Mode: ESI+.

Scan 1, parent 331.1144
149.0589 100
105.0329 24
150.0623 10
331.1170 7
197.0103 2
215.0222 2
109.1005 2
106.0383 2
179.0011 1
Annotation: Main product ions: 149.0589 C9H9O2+, 105.0329 C7H5O+. C16H20NaO6+; most likely C16H20O6 as [M+Na]+. No structure assigned. Confidence 0.84. tR 4.8 min.
Ranked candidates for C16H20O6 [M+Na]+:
  2-[2-(2-prop-2-enoyloxyethoxy)ethoxy]ethyl benzoate, C=CC(=O)OCCOCCOCCOC(=O)c1ccccc1 9%
  CCOC(=O)CC1(C2(c3ccccc3)OCCO2)OCCO1 8%
  not listed 83%

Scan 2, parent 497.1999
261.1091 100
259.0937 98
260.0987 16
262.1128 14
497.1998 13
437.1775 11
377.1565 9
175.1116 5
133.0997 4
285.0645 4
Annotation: Ion formula probably C22H34NaO11+. This scan alone may not settle the call. Confidence 0.77. tR 4.8 min.

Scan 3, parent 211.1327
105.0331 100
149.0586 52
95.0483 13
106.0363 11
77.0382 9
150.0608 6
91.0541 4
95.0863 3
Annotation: Fragments: 149.0586 C9H9O2+, 105.0331 C7H5O+. C12H19O3+; most likely C12H18O3 as [M+H]+. No structure assigned. Confidence 0.85. tR 4.9 min.

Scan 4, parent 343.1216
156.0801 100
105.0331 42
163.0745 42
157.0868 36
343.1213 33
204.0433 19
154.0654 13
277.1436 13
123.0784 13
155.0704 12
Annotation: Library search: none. Tentative formulas, best first: C17H19N4O2S+ (93% of fragment height). tR 5.0 min.

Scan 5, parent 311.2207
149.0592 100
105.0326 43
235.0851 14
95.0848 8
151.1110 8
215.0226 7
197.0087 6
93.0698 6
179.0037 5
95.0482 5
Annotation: Ion formula C18H31O4+; adduct and structure open. This scan alone may not settle the call. Confidence 0.94. tR 5.0 min.

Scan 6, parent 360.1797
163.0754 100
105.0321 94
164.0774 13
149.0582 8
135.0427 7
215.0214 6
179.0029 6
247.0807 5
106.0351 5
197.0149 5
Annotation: [M+NH4]+ of C20H22O5; best candidate, uncertain: Di(propylene glycol) dibenzoate, CC(COCC(C)OC(=O)c1ccccc1)OC(=O)c1ccccc1. Confidence 0.61. tR 5.0 min.
Ranked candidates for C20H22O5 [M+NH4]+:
  Di(propylene glycol) dibenzoate, CC(COCC(C)OC(=O)c1ccccc1)OC(=O)c1ccccc1 61%
  2-(2-benzoyloxypropoxy)propyl benzoate, CC(COC(=O)c1ccccc1)OCC(C)OC(=O)c1ccccc1 14%
  2-(1-benzoyloxypropan-2-yloxy)propyl benzoate, CC(COC(=O)c1ccccc1)OC(C)COC(=O)c1ccccc1 6%
  3-(3-benzoyloxypropoxy)propyl benzoate, O=C(OCCCOCCCOC(=O)c1ccccc1)c1ccccc1 4%
  not listed 15%

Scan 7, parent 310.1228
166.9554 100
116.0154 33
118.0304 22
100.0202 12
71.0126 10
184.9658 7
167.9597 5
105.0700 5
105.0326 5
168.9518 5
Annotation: Ion formula probably C12H25NO4PS+. Confidence 0.67. tR 5.0 min.
Ranked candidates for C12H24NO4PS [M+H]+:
  CCCCOP(=O)(OCCCC)SC=CC(=O)NC (in silico) 13%
  not listed 87%

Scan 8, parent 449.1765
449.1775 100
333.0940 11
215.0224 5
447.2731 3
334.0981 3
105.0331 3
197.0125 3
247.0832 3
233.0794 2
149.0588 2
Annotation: Assigned ions: 333.0940 C15H18NaO7+, 247.0832 C10H15O7+, 149.0588 C9H9O2+, 105.0331 C7H5O+. Ion formula probably C21H30NaO9+. tR 5.0 min.

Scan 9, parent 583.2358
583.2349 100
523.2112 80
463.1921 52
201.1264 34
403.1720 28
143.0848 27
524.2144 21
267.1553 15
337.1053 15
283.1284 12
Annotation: Fragment formulas: 403.1720 C20H28NaO7+, 143.0848 C11H11+. C26H40NaO13+; most likely C26H40O13 as [M+Na]+. No structure assigned. Confidence 0.72. tR 5.1 min.

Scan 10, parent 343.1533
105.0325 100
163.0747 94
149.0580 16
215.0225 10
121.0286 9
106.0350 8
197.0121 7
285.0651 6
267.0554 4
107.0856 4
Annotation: Peaks explained: 163.0747 C10H11O2+, 149.0580 C9H9O2+, 121.0286 C7H5O2+, 105.0325 C7H5O+. [M+H]+ of C20H22O5; best candidate, uncertain: Di(propylene glycol) dibenzoate, CC(COCC(C)OC(=O)c1ccccc1)OC(=O)c1ccccc1. Confidence 0.58. tR 5.1 min.
Ranked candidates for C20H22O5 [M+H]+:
  Di(propylene glycol) dibenzoate, CC(COCC(C)OC(=O)c1ccccc1)OC(=O)c1ccccc1 58%
  2-(2-benzoyloxypropoxy)propyl benzoate, CC(COC(=O)c1ccccc1)OCC(C)OC(=O)c1ccccc1 11%
  3-(3-benzoyloxypropoxy)propyl benzoate, O=C(OCCCOCCCOC(=O)c1ccccc1)c1ccccc1 10%
  2-(1-benzoyloxypropan-2-yloxy)propyl benzoate, CC(COC(=O)c1ccccc1)OC(C)COC(=O)c1ccccc1 9%
  not listed 12%

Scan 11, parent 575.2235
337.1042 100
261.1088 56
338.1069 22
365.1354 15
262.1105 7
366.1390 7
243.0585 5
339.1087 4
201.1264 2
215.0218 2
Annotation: Ion formula probably C31H36NaO9+. Confidence 0.60. tR 5.1 min.

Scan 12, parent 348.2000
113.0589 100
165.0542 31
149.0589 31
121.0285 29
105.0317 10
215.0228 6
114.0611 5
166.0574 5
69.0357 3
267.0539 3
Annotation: Fragments: 165.0542 C9H9O3+, 113.0589 C6H9O2+. Likely Tetraethylene glycol dimethacrylate, C=C(C)C(=O)OCCOCCOCCOCCOC(=O)C(=C)C (C16H26O7, [M+NH4]+). Confidence 0.76. tR 5.2 min.
Ranked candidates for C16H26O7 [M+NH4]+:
  Tetraethylene glycol dimethacrylate, C=C(C)C(=O)OCCOCCOCCOCCOC(=O)C(=C)C 76%
  not listed 24%

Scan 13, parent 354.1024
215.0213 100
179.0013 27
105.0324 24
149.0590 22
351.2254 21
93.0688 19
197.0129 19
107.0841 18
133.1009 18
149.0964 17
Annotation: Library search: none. No formula scored well. tR 5.2 min.

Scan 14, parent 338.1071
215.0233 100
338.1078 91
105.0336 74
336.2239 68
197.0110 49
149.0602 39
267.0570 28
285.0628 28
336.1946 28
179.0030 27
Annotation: Ion formula probably C18H18NaO5+. The selected precursor is its M+1 isotope peak. tR 5.3 min.

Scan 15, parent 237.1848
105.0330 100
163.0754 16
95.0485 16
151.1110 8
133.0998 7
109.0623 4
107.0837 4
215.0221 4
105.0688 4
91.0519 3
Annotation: C15H25O2+; most likely C15H24O2 as [M+H]+. No structure assigned. This scan alone may not settle the call. Confidence 0.87. tR 5.3 min.

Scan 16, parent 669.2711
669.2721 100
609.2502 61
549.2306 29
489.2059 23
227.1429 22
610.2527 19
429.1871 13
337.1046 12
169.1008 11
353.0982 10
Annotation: C30H46NaO15+; most likely C30H46O15 as [M+Na]+. No structure assigned. This scan alone may not settle the call. Confidence 0.71. tR 5.3 min.

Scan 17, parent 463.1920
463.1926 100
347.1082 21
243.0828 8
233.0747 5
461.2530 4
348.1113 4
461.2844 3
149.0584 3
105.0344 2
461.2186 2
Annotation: Main product ions: 347.1082 C16H20NaO7+, 105.0344 C7H5O+. C22H32NaO9+; most likely C22H32O9 as [M+Na]+. No structure assigned. Confidence 0.83. tR 5.4 min.

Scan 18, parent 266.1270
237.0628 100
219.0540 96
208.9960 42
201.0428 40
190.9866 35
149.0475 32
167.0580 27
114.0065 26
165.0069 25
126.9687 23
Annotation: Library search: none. No formula scored well. tR 5.4 min.

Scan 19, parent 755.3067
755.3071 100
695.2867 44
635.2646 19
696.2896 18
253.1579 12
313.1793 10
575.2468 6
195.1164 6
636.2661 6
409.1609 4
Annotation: Ion formula probably C34H52NaO17+. Confidence 0.67. tR 5.5 min.

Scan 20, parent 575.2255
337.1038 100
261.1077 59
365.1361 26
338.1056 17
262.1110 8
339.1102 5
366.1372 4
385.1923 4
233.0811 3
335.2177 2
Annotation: Ion formula probably C31H36NaO9+. Confidence 0.60. tR 5.6 min.

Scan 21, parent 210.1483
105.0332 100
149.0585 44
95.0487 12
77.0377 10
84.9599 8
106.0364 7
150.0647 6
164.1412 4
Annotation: Ion formula probably C12H20NO2+. This scan alone may not settle the call. Confidence 0.86. tR 5.7 min.

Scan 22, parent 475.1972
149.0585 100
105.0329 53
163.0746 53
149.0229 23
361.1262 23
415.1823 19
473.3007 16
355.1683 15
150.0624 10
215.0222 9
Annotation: C25H31O9+; most likely C25H30O9 as [M+H]+. No structure assigned. Likely class: Benzene and substituted derivatives. Another ion of the same compound would help confirm this. Confidence 0.84. tR 5.7 min.

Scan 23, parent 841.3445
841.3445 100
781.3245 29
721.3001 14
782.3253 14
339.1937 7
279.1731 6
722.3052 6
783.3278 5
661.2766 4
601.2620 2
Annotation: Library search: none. No formula scored well. Mass differences fit C2H4O2 to 781.3245, C6H12O6 to 661.2766. tR 5.7 min.

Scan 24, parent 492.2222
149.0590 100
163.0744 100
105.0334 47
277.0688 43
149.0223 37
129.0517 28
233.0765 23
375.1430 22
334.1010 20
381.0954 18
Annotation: C25H34NO9+; most likely C25H30O9 as [M+NH4]+. No structure assigned. Another ion of the same compound would help confirm this. Confidence 0.84. tR 5.7 min.

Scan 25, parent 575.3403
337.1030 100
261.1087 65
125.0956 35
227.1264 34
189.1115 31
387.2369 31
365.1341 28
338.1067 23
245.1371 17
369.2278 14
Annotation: Peaks explained: 261.1087 C15H17O4+, 227.1264 C12H19O4+, 189.1115 C9H17O4+, 125.0956 C8H13O+. Ion formula probably C29H51O11+. Confidence 0.72. tR 5.7 min.

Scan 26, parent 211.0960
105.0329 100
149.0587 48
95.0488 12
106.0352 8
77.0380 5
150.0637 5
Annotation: Main product ions: 149.0587 C9H9O2+, 105.0329 C7H5O+, 95.0488 C6H7O+. Likely 2-(2-Hydroxyethoxy)ethyl benzoate, O=C(OCCOCCO)c1ccccc1 (C11H14O4, [M+H]+). Confidence 0.75. tR 5.8 min.
Ranked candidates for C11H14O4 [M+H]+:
  2-(2-Hydroxyethoxy)ethyl benzoate, O=C(OCCOCCO)c1ccccc1 75%
  not listed 25%

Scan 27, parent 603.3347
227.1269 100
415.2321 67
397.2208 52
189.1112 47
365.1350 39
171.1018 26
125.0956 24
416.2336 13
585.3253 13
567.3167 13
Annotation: Ion formula probably C30H51O12+. Another ion of the same compound would help confirm this. Confidence 0.89. tR 5.8 min.

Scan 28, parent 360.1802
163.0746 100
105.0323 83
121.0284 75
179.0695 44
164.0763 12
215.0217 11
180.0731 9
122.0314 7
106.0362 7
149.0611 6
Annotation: Assigned ions: 163.0746 C10H11O2+, 121.0284 C7H5O2+, 105.0323 C7H5O+. [M+NH4]+ of C20H22O5; best candidate, uncertain: Di(propylene glycol) dibenzoate, CC(COCC(C)OC(=O)c1ccccc1)OC(=O)c1ccccc1. Confidence 0.58. tR 5.8 min.
Ranked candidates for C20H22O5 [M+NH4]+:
  Di(propylene glycol) dibenzoate, CC(COCC(C)OC(=O)c1ccccc1)OC(=O)c1ccccc1 58%
  2-(2-benzoyloxypropoxy)propyl benzoate, CC(COC(=O)c1ccccc1)OCC(C)OC(=O)c1ccccc1 14%
  2-(1-benzoyloxypropan-2-yloxy)propyl benzoate, CC(COC(=O)c1ccccc1)OC(C)COC(=O)c1ccccc1 6%
  3-(3-benzoyloxypropoxy)propyl benzoate, O=C(OCCCOCCCOC(=O)c1ccccc1)c1ccccc1 4%
  not listed 18%

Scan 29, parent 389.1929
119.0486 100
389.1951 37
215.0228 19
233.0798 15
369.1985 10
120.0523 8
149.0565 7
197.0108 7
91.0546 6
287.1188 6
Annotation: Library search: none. No formula scored well. tR 5.9 min.

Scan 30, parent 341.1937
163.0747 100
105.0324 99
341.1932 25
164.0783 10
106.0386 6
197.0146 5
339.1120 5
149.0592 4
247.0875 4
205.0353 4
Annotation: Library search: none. No formula scored well. tR 5.9 min.

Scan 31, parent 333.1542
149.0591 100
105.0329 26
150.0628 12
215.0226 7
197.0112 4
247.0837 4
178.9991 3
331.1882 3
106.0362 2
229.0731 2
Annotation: [M+NH4]+ of C18H18O5; best candidate, uncertain: Diethylene glycol dibenzoate, O=C(OCCOCCOC(=O)c1ccccc1)c1ccccc1. The selected precursor is its M+1 isotope peak. Confidence 0.51. tR 5.9 min.

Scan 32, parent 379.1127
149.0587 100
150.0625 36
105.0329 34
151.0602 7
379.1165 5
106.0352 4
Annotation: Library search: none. Tentative formulas, best first: C17H19N2O8+ (100% of fragment height). tR 6.0 min.

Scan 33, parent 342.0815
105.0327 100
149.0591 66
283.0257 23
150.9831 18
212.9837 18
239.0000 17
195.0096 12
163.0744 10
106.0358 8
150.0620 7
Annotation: Likely calcium adduct ion: CaC17H19N2OCl+. Confidence 0.55. tR 6.0 min.

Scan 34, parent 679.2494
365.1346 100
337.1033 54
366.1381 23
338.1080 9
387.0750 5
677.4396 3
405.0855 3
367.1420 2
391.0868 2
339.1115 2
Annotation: C38H40NaO10+; most likely C19H20O5 as [2M+Na]+. No structure assigned. Another ion of the same compound would help confirm this. Confidence 0.74. tR 6.2 min.

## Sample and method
Species: Homo sapiens
Mass spectrometer: maXis
Preparation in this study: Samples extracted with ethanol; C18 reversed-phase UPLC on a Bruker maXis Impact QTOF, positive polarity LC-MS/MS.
Method: C18 RP-UPLC maXis Impact positive mode
Material: oral cavity swab
Clinical group: healthy late preterm infant
